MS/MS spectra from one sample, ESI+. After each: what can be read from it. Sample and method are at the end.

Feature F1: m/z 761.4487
strong (>30%): 535.4335 [C31H60NaO5+]
medium (5-30%): 86.8992 91.8907 104.1164 147.8328 165.2152 184.0733 325.2346 [C17H34NaO4+] 551.2468 761.4466 [precursor]
Interpretation: Probably SQDG 28:0, C37H70O12S, as [M+Na]+. Estimated probability 0.71. Observed at 782 s.

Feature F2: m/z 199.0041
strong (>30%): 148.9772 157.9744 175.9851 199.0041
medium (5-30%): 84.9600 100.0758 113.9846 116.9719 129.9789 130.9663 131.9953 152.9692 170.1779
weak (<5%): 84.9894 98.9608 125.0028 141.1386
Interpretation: Likely inorganic or metal-containing ion. Estimated probability 0.80. Observed at 782 s.

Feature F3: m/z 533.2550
strong (>30%): 515.2451 [C33H31N4O2+ (loss of H2O)] 533.2551 [precursor]
medium (5-30%): 314.6804
weak (<5%): 303.3274 453.0212
Interpretation: Likely formula C33H32N4O3 ([M+H]+, ion C33H33N4O3+). This scan alone may not settle the call. Estimated probability 0.75. Observed at 680 s.

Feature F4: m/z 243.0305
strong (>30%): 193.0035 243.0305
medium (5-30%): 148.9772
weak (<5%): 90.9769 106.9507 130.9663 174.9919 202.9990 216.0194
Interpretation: Likely metal adduct ion. Estimated probability 0.58. Observed at 781 s.

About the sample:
Source given for the study: Ocean Environmental Samples
MS platform: Q Exactive
Sample metadata: method: Q Exactive LC-MS
Data set: 220420 PlumesBlooms EnvMetabOrbi
MassIVE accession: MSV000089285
